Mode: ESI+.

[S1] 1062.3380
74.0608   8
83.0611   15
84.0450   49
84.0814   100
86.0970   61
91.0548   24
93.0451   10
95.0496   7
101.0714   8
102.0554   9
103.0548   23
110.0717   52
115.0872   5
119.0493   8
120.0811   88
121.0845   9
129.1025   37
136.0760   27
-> Fragments with one fitting formula: 136.0760 C8H10NO+, 129.1025 C6H13N2O+, 120.0811 C8H10N+, 115.0872 C5H11N2O+, 110.0717 C5H8N3+, 103.0548 C8H7+, 102.0554 C4H8NO2+, 101.0714 C4H9N2O+, 95.0496 C6H7O+, 93.0451 C5H5N2+, 91.0548 C7H7+, 86.0970 C5H12N+, 84.0814 C5H10N+, 84.0450 C4H6NO+, 83.0611 C4H7N2+, 74.0608 C3H8NO+. Possible markers: 136.0760 (tyrosine immonium), 120.0811 (phenylalanine immonium), 110.0717 (histidine immonium). No formula scored well. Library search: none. Retention time: 146 s.

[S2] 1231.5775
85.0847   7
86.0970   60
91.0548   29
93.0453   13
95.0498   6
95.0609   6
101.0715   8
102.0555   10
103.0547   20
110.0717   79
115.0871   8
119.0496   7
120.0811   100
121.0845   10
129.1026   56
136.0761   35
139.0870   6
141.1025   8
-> Fragments with one fitting formula: 139.0870 C7H11N2O+, 136.0761 C8H10NO+, 129.1026 C6H13N2O+, 120.0811 C8H10N+, 115.0871 C5H11N2O+, 110.0717 C5H8N3+, 103.0547 C8H7+, 102.0555 C4H8NO2+, 101.0715 C4H9N2O+, 95.0609 C5H7N2+, 95.0498 C6H7O+, 93.0453 C5H5N2+, 91.0548 C7H7+, 86.0970 C5H12N+. Possible markers: 136.0761 (tyrosine immonium), 120.0811 (phenylalanine immonium), 110.0717 (histidine immonium). No formula scored well. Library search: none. Retention time: 148 s.

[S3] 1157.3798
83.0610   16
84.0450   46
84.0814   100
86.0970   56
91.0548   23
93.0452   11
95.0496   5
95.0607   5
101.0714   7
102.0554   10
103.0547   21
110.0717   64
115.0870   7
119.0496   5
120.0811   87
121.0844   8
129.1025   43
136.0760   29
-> Fragments with one fitting formula: 136.0760 C8H10NO+, 120.0811 C8H10N+, 115.0870 C5H11N2O+, 110.0717 C5H8N3+, 103.0547 C8H7+, 102.0554 C4H8NO2+, 101.0714 C4H9N2O+, 93.0452 C5H5N2+, 91.0548 C7H7+, 86.0970 C5H12N+, 84.0814 C5H10N+, 84.0450 C4H6NO+, 83.0610 C4H7N2+. Possible markers: 136.0760 (tyrosine immonium), 120.0811 (phenylalanine immonium), 110.0717 (histidine immonium). No formula scored well. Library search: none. Retention time: 150 s.

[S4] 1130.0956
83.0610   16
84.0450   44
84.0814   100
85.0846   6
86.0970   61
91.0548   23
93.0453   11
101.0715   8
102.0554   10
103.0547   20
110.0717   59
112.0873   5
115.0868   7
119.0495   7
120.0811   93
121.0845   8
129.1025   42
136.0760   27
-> Fragments with one fitting formula: 120.0811 C8H10N+, 115.0868 C5H11N2O+, 110.0717 C5H8N3+, 103.0547 C8H7+, 102.0554 C4H8NO2+, 101.0715 C4H9N2O+, 93.0453 C5H5N2+, 91.0548 C7H7+, 86.0970 C5H12N+, 84.0814 C5H10N+, 84.0450 C4H6NO+, 83.0610 C4H7N2+. Possible markers: 120.0811 (phenylalanine immonium), 110.0717 (histidine immonium), 91.0548 (benzyl or tropylium). No formula scored well. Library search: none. Retention time: 151 s.

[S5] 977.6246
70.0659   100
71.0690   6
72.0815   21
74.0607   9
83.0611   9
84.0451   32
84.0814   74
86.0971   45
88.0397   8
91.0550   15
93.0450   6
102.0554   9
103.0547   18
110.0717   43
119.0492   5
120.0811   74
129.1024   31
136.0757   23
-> Fragments with one fitting formula: 120.0811 C8H10N+, 110.0717 C5H8N3+, 103.0547 C8H7+, 102.0554 C4H8NO2+, 93.0450 C5H5N2+, 91.0550 C7H7+, 88.0397 C3H6NO2+, 86.0971 C5H12N+, 84.0814 C5H10N+, 84.0451 C4H6NO+, 83.0611 C4H7N2+, 74.0607 C3H8NO+, 72.0815 C4H10N+, 70.0659 C4H8N+. Possible markers: 120.0811 (phenylalanine immonium), 110.0717 (histidine immonium), 91.0550 (benzyl or tropylium). No formula scored well. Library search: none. Retention time: 145 s.

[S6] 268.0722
60.0452   7 C2H6NO+
80.9484   10
82.9455   5
85.0292   5 C4H5O2+ (loss of C5H10N3NaOS)
106.0504   18 C3H8NO3+ (loss of C6H7N2NaS)
117.9880   14
130.0503   4 C5H8NO3+ (loss of C4H7N2NaS)
136.0620   77
146.0191   50
150.0141   13 C8H6OS+•
165.0103   7 C5H6N2NaOS+ (loss of C4H9NO2)
181.0045   26 C5H6N2NaO2S+ (loss of C4H9NO)
200.0414   4
210.0178   62
210.0502   100
232.0810   5
268.0725   22 C9H15N3NaO3S+ (precursor)
-> Composition C9H15N3NaO3S+; not identified further. Another ion of the same compound would help confirm this. Confidence 0.98. Retention time: 23 s.

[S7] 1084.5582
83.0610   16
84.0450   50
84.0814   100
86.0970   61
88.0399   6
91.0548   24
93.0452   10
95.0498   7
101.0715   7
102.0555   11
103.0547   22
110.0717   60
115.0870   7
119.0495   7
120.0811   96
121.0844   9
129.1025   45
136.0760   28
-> Fragments with one fitting formula: 136.0760 C8H10NO+, 129.1025 C6H13N2O+, 120.0811 C8H10N+, 115.0870 C5H11N2O+, 110.0717 C5H8N3+, 103.0547 C8H7+, 102.0555 C4H8NO2+, 101.0715 C4H9N2O+, 95.0498 C6H7O+, 93.0452 C5H5N2+, 91.0548 C7H7+, 88.0399 C3H6NO2+, 86.0970 C5H12N+, 84.0814 C5H10N+, 84.0450 C4H6NO+, 83.0610 C4H7N2+. Possible markers: 136.0760 (tyrosine immonium), 120.0811 (phenylalanine immonium), 110.0717 (histidine immonium). No formula scored well. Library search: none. Retention time: 146 s.

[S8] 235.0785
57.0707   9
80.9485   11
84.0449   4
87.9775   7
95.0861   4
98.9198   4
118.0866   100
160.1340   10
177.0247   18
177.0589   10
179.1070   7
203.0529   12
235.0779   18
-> Neutral losses: CH4O to 203.0529. Fragments with one fitting formula: 57.0707 C4H9+. No formula scored well. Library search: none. Retention time: 23 s.

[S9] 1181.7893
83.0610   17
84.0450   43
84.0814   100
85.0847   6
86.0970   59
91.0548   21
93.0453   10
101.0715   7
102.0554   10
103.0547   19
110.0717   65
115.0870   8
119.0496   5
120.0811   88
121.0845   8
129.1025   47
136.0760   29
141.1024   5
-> Fragments with one fitting formula: 136.0760 C8H10NO+, 120.0811 C8H10N+, 115.0870 C5H11N2O+, 110.0717 C5H8N3+, 103.0547 C8H7+, 102.0554 C4H8NO2+, 101.0715 C4H9N2O+, 93.0453 C5H5N2+, 91.0548 C7H7+, 86.0970 C5H12N+, 84.0814 C5H10N+, 84.0450 C4H6NO+, 83.0610 C4H7N2+. Possible markers: 136.0760 (tyrosine immonium), 120.0811 (phenylalanine immonium), 110.0717 (histidine immonium). No formula scored well. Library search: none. Retention time: 154 s.

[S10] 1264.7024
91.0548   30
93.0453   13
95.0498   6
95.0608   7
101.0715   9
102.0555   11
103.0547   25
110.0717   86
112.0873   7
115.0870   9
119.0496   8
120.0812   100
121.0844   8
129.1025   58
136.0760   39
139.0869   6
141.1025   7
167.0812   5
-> Fragments with one fitting formula: 139.0869 C7H11N2O+, 136.0760 C8H10NO+, 129.1025 C6H13N2O+, 120.0812 C8H10N+, 115.0870 C5H11N2O+, 112.0873 C5H10N3+, 110.0717 C5H8N3+, 103.0547 C8H7+, 102.0555 C4H8NO2+, 101.0715 C4H9N2O+, 95.0608 C5H7N2+, 95.0498 C6H7O+, 93.0453 C5H5N2+, 91.0548 C7H7+. Possible markers: 136.0760 (tyrosine immonium), 120.0812 (phenylalanine immonium), 110.0717 (histidine immonium). No formula scored well. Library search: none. Retention time: 148 s.

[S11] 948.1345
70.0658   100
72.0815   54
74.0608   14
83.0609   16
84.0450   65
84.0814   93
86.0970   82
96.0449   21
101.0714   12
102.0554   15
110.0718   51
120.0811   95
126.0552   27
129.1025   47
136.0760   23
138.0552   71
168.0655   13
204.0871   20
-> Fragments with one fitting formula: 126.0552 C6H8NO2+, 120.0811 C8H10N+, 110.0718 C5H8N3+, 102.0554 C4H8NO2+, 101.0714 C4H9N2O+, 96.0449 C5H6NO+, 86.0970 C5H12N+, 84.0814 C5H10N+, 84.0450 C4H6NO+, 83.0609 C4H7N2+, 74.0608 C3H8NO+, 72.0815 C4H10N+, 70.0658 C4H8N+. Possible markers: 120.0811 (phenylalanine immonium), 110.0718 (histidine immonium), 86.0970 (leucine or isoleucine immonium). No formula scored well. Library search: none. Retention time: 153 s.

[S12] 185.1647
55.0551   16 C4H7+ (loss of C6H14N2O)
58.0659   27 C3H8N+ (loss of C7H13NO)
67.0550   15 C5H7+ (loss of C5H14N2O)
69.0707   19 C5H9+ (loss of C5H12N2O)
81.0705   23 C6H9+ (loss of C4H12N2O)
83.0862   16 C6H11+ (loss of C4H10N2O)
84.9603   63
102.9708   15
112.0761   59 C6H10NO+ (loss of C4H11N)
114.9566   41
115.9643   23
116.9724   57
117.9800   38
123.1172   53 C9H15+ (loss of CH6N2O)
132.9670   19
161.9693   18
162.0075   14
185.1656   100 C10H21N2O+ (precursor)
-> Composition C10H21N2O+; not identified further. Confidence 0.95. Retention time: 25 s.

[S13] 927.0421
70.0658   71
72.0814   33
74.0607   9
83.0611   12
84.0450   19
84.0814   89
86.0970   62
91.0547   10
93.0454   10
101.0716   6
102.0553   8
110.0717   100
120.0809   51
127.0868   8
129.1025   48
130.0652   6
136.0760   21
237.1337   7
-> Fragments with one fitting formula: 136.0760 C8H10NO+, 130.0652 C9H8N+, 129.1025 C6H13N2O+, 120.0809 C8H10N+, 110.0717 C5H8N3+, 102.0553 C4H8NO2+, 101.0716 C4H9N2O+, 93.0454 C5H5N2+, 91.0547 C7H7+, 86.0970 C5H12N+, 84.0814 C5H10N+, 84.0450 C4H6NO+, 83.0611 C4H7N2+, 74.0607 C3H8NO+, 72.0814 C4H10N+, 70.0658 C4H8N+. Possible markers: 136.0760 (tyrosine immonium), 120.0809 (phenylalanine immonium), 110.0717 (histidine immonium). No formula scored well. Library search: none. Retention time: 150 s.

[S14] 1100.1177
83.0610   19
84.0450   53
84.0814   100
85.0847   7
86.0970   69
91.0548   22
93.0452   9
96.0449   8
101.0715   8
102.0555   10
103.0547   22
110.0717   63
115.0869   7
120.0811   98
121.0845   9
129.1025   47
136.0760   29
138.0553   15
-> Fragments with one fitting formula: 138.0553 C7H8NO2+, 136.0760 C8H10NO+, 129.1025 C6H13N2O+, 120.0811 C8H10N+, 115.0869 C5H11N2O+, 110.0717 C5H8N3+, 103.0547 C8H7+, 102.0555 C4H8NO2+, 101.0715 C4H9N2O+, 96.0449 C5H6NO+, 93.0452 C5H5N2+, 91.0548 C7H7+, 86.0970 C5H12N+, 84.0814 C5H10N+, 84.0450 C4H6NO+, 83.0610 C4H7N2+. Possible markers: 136.0760 (tyrosine immonium), 120.0811 (phenylalanine immonium), 110.0717 (histidine immonium). No formula scored well. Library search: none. Retention time: 154 s.

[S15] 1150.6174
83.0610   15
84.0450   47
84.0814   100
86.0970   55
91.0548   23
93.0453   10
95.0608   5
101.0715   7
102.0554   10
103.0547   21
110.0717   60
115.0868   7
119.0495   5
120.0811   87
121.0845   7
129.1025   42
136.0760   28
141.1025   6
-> Fragments with one fitting formula: 136.0760 C8H10NO+, 120.0811 C8H10N+, 115.0868 C5H11N2O+, 110.0717 C5H8N3+, 103.0547 C8H7+, 102.0554 C4H8NO2+, 101.0715 C4H9N2O+, 95.0608 C5H7N2+, 93.0453 C5H5N2+, 91.0548 C7H7+, 86.0970 C5H12N+, 84.0814 C5H10N+, 84.0450 C4H6NO+, 83.0610 C4H7N2+. Possible markers: 136.0760 (tyrosine immonium), 120.0811 (phenylalanine immonium), 110.0717 (histidine immonium). No formula scored well. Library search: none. Retention time: 147 s.

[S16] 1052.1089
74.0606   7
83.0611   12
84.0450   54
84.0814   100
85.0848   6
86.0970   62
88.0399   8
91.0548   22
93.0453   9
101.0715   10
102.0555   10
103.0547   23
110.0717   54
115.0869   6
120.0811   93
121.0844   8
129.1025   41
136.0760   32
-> Fragments with one fitting formula: 136.0760 C8H10NO+, 120.0811 C8H10N+, 115.0869 C5H11N2O+, 110.0717 C5H8N3+, 103.0547 C8H7+, 102.0555 C4H8NO2+, 101.0715 C4H9N2O+, 93.0453 C5H5N2+, 91.0548 C7H7+, 88.0399 C3H6NO2+, 86.0970 C5H12N+, 84.0814 C5H10N+, 84.0450 C4H6NO+, 83.0611 C4H7N2+, 74.0606 C3H8NO+. Possible markers: 136.0760 (tyrosine immonium), 120.0811 (phenylalanine immonium), 110.0717 (histidine immonium). No formula scored well. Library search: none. Retention time: 150 s.

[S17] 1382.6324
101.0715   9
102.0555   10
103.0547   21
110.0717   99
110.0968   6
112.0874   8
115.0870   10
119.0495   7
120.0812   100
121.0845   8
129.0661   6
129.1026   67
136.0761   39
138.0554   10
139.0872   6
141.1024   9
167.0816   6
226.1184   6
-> Fragments with one fitting formula: 139.0872 C7H11N2O+, 138.0554 C7H8NO2+, 136.0761 C8H10NO+, 129.1026 C6H13N2O+, 129.0661 C5H9N2O2+, 120.0812 C8H10N+, 115.0870 C5H11N2O+, 112.0874 C5H10N3+, 110.0968 C7H12N+, 110.0717 C5H8N3+, 103.0547 C8H7+, 102.0555 C4H8NO2+, 101.0715 C4H9N2O+. Possible markers: 136.0761 (tyrosine immonium), 120.0812 (phenylalanine immonium), 110.0717 (histidine immonium). No formula scored well. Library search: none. Retention time: 151 s.

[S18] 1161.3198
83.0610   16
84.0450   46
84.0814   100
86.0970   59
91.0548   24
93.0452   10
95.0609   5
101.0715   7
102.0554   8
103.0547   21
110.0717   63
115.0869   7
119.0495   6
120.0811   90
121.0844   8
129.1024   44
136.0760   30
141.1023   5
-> Fragments with one fitting formula: 120.0811 C8H10N+, 115.0869 C5H11N2O+, 110.0717 C5H8N3+, 103.0547 C8H7+, 102.0554 C4H8NO2+, 101.0715 C4H9N2O+, 95.0609 C5H7N2+, 93.0452 C5H5N2+, 91.0548 C7H7+, 86.0970 C5H12N+, 84.0814 C5H10N+, 84.0450 C4H6NO+, 83.0610 C4H7N2+. Possible markers: 120.0811 (phenylalanine immonium), 110.0717 (histidine immonium), 91.0548 (benzyl or tropylium). No formula scored well. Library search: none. Retention time: 148 s.

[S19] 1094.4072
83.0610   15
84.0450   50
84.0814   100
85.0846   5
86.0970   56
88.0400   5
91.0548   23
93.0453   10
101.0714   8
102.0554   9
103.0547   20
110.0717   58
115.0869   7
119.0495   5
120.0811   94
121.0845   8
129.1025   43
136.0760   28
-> Fragments with one fitting formula: 120.0811 C8H10N+, 115.0869 C5H11N2O+, 110.0717 C5H8N3+, 103.0547 C8H7+, 102.0554 C4H8NO2+, 101.0714 C4H9N2O+, 93.0453 C5H5N2+, 91.0548 C7H7+, 88.0400 C3H6NO2+, 86.0970 C5H12N+, 84.0814 C5H10N+, 84.0450 C4H6NO+, 83.0610 C4H7N2+. Possible markers: 120.0811 (phenylalanine immonium), 110.0717 (histidine immonium), 91.0548 (benzyl or tropylium). No formula scored well. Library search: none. Retention time: 147 s.

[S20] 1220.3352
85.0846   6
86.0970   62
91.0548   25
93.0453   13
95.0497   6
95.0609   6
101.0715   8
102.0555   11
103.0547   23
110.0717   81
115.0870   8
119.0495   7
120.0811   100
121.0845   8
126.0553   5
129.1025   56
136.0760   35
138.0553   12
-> Fragments with one fitting formula: 138.0553 C7H8NO2+, 136.0760 C8H10NO+, 129.1025 C6H13N2O+, 126.0553 C6H8NO2+, 120.0811 C8H10N+, 115.0870 C5H11N2O+, 110.0717 C5H8N3+, 103.0547 C8H7+, 102.0555 C4H8NO2+, 101.0715 C4H9N2O+, 95.0609 C5H7N2+, 95.0497 C6H7O+, 93.0453 C5H5N2+, 91.0548 C7H7+, 86.0970 C5H12N+. Possible markers: 136.0760 (tyrosine immonium), 120.0811 (phenylalanine immonium), 110.0717 (histidine immonium). No formula scored well. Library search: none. Retention time: 153 s.

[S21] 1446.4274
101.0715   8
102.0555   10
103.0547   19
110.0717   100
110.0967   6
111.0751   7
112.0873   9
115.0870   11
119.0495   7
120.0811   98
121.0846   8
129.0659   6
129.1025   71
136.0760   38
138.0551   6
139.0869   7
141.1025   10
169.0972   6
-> Fragments with one fitting formula: 139.0869 C7H11N2O+, 136.0760 C8H10NO+, 129.1025 C6H13N2O+, 129.0659 C5H9N2O2+, 120.0811 C8H10N+, 115.0870 C5H11N2O+, 112.0873 C5H10N3+, 110.0967 C7H12N+, 110.0717 C5H8N3+, 103.0547 C8H7+, 102.0555 C4H8NO2+, 101.0715 C4H9N2O+. Possible markers: 136.0760 (tyrosine immonium), 120.0811 (phenylalanine immonium), 110.0717 (histidine immonium). No formula scored well. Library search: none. Retention time: 150 s.

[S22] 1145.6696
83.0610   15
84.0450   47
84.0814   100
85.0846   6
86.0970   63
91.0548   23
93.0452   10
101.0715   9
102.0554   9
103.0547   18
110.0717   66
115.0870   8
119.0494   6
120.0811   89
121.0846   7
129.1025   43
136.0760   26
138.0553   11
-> Fragments with one fitting formula: 138.0553 C7H8NO2+, 136.0760 C8H10NO+, 129.1025 C6H13N2O+, 120.0811 C8H10N+, 115.0870 C5H11N2O+, 110.0717 C5H8N3+, 103.0547 C8H7+, 102.0554 C4H8NO2+, 101.0715 C4H9N2O+, 93.0452 C5H5N2+, 91.0548 C7H7+, 86.0970 C5H12N+, 84.0814 C5H10N+, 84.0450 C4H6NO+, 83.0610 C4H7N2+. Possible markers: 136.0760 (tyrosine immonium), 120.0811 (phenylalanine immonium), 110.0717 (histidine immonium). No formula scored well. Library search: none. Retention time: 154 s.

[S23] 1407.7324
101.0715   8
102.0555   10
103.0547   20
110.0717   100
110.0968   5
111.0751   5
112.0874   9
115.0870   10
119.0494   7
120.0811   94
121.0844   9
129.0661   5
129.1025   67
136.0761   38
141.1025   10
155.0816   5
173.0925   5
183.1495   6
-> Fragments with one fitting formula: 173.0925 C7H13N2O3+, 136.0761 C8H10NO+, 129.1025 C6H13N2O+, 129.0661 C5H9N2O2+, 120.0811 C8H10N+, 115.0870 C5H11N2O+, 112.0874 C5H10N3+, 110.0968 C7H12N+, 110.0717 C5H8N3+, 103.0547 C8H7+, 102.0555 C4H8NO2+, 101.0715 C4H9N2O+. Possible markers: 136.0761 (tyrosine immonium), 120.0811 (phenylalanine immonium), 110.0717 (histidine immonium). No formula scored well. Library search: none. Retention time: 147 s.

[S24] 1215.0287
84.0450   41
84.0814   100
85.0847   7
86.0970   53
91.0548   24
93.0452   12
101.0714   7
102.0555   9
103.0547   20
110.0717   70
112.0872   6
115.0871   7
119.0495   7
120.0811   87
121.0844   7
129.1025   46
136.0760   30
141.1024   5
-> Fragments with one fitting formula: 136.0760 C8H10NO+, 129.1025 C6H13N2O+, 120.0811 C8H10N+, 115.0871 C5H11N2O+, 112.0872 C5H10N3+, 110.0717 C5H8N3+, 103.0547 C8H7+, 102.0555 C4H8NO2+, 101.0714 C4H9N2O+, 93.0452 C5H5N2+, 91.0548 C7H7+, 86.0970 C5H12N+, 84.0814 C5H10N+, 84.0450 C4H6NO+. Possible markers: 136.0760 (tyrosine immonium), 120.0811 (phenylalanine immonium), 110.0717 (histidine immonium). No formula scored well. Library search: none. Retention time: 146 s.

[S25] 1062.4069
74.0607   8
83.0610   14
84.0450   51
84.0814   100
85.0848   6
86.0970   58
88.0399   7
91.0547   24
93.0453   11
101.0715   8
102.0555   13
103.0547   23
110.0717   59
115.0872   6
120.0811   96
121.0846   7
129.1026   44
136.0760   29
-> Fragments with one fitting formula: 136.0760 C8H10NO+, 129.1026 C6H13N2O+, 120.0811 C8H10N+, 115.0872 C5H11N2O+, 110.0717 C5H8N3+, 103.0547 C8H7+, 102.0555 C4H8NO2+, 101.0715 C4H9N2O+, 93.0453 C5H5N2+, 91.0547 C7H7+, 88.0399 C3H6NO2+, 86.0970 C5H12N+, 84.0814 C5H10N+, 84.0450 C4H6NO+, 83.0610 C4H7N2+, 74.0607 C3H8NO+. Possible markers: 136.0760 (tyrosine immonium), 120.0811 (phenylalanine immonium), 110.0717 (histidine immonium). No formula scored well. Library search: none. Retention time: 146 s.

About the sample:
Species: Mus musculus
Instrument: Q Exactive Plus
Preparation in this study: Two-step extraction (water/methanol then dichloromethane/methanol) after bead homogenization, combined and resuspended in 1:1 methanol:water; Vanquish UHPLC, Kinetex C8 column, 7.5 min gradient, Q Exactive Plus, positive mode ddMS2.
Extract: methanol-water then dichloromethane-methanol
Material: plasma
Health: healthy
Treatment: uninfected control
Latitude and longitude as deposited: 35.19 N, 97.44 W
Method: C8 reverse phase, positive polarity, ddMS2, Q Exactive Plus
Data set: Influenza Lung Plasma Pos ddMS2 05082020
